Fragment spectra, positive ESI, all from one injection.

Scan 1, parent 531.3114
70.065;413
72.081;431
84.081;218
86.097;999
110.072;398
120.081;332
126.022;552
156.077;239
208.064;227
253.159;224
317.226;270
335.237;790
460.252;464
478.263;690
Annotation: [M+NH4]+ of C26H43NO7S; a weak lead is 7-oxo-taurodeoxycholate, CC(CCC(=O)NCCS(=O)(=O)O)C1CCC2C3C(=O)CC4CC(O)CCC4(C)C3CC(O)C12C or something close to it. Class: Steroids and steroid derivatives. RT 183 s.
Peak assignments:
  70.065 C4H8N+
  72.081 C4H10N+
  84.081 C5H10N+
  86.097 C5H12N+
  120.081 C8H10N+
  126.022 C2H8NO3S+
  208.064 C7H14NO4S+
  460.252 C26H38NO4S+ (H9NO3 lost)
  478.263 C26H40NO5S+ (2 H2O + NH3 lost)
Candidates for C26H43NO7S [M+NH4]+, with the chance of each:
  7-oxo-taurodeoxycholate, CC(CCC(=O)NCCS(=O)(=O)O)C1CCC2C3C(=O)CC4CC(O)CCC4(C)C3CC(O)C12C 0.39
  something else 0.61

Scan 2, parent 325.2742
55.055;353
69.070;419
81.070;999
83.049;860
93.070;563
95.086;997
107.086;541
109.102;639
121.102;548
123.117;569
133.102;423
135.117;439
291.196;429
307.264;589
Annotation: Precursor loses H2O to 307.264. Small ions: 135.117 C10H15+, 123.117 C9H15+, 121.102 C9H13+, 109.102 C8H13+, 107.086 C8H11+, 95.086 C7H11+, 93.070 C7H9+, 83.049 C5H7O+, 81.070 C6H9+, 69.070 C5H9+, 55.055 C4H7+. RT 183 s.

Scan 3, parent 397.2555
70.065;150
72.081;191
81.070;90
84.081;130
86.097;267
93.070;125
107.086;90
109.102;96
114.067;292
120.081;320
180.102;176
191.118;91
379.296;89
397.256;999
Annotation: Formula candidates: C18H33N6O4+ 0.57. If right, neutral C18H32N6O4, [M+H]+. If C18H33N6O4+: peaks explained: 191.118 C11H15N2O+, 180.102 C10H14NO2+, 120.081 C8H10N+, 114.067 C4H8N3O+, 109.102 C8H13+, 107.086 C8H11+, 93.070 C7H9+, 86.097 C5H12N+, 84.081 C5H10N+, 81.070 C6H9+, 72.081 C4H10N+, 70.065 C4H8N+. RT 184 s.

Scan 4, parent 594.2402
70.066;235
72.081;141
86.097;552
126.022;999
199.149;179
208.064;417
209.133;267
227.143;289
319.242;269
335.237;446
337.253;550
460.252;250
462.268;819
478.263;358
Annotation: Best ion formula, uncertain: C26H44NO10S2+. RT 184 s.
Peak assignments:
  70.066 C4H8N+
  72.081 C4H10N+
  86.097 C5H12N+
  126.022 C2H8NO3S+
  199.149 C15H19+
  208.064 C7H14NO4S+
  209.133 C16H17+
  227.143 C16H19O+
  319.242 C24H31+
  335.237 C24H31O+
  337.253 C24H33O+
Candidates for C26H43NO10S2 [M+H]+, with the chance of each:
  CC(CCC(=O)NCCS(=O)(=O)O)C1CCC2C3C(O)C=C4CC(OS(=O)(=O)O)CCC4(C)C3CC(O)C12C 0.30
  something else 0.70

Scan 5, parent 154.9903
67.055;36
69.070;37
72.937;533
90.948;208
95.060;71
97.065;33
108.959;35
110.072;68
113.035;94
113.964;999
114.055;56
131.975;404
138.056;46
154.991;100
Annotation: Reads as inorganic or metal-containing ion. RT 185 s.

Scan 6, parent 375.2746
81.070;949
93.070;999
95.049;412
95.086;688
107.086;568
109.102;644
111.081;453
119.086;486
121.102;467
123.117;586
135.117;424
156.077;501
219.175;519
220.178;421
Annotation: Small ions: 156.077 C6H10N3O2+, 135.117 C10H15+, 123.117 C9H15+, 121.102 C9H13+, 119.086 C9H11+, 111.081 C7H11O+, 109.102 C8H13+, 107.086 C8H11+, 95.086 C7H11+, 95.049 C6H7O+, 93.070 C7H9+, 81.070 C6H9+. RT 186 s.

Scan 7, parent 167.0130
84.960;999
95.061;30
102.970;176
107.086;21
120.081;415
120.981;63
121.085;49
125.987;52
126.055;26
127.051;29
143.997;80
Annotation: Probably not a sample metabolite as such: calcium adduct ion, CaC5H7N2O2+. This scan alone may not settle the call. RT 186 s.

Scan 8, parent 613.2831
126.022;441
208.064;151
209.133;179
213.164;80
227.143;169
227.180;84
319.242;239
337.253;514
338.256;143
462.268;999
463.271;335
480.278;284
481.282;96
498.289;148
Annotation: Composition C26H49N2O10S2+; not identified further. Class: Steroids and steroid derivatives. RT 187 s.
Peak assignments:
  126.022 C2H8NO3S+
  208.064 C7H14NO4S+
  213.164 C16H21+
  227.143 C16H19O+
  227.180 C17H23+

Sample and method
Species: Mus musculus
Instrument: Q-Exactive
Material: feces
Study: assorted dataset
Tags: hypoxia atherosclerosis sleep apnea
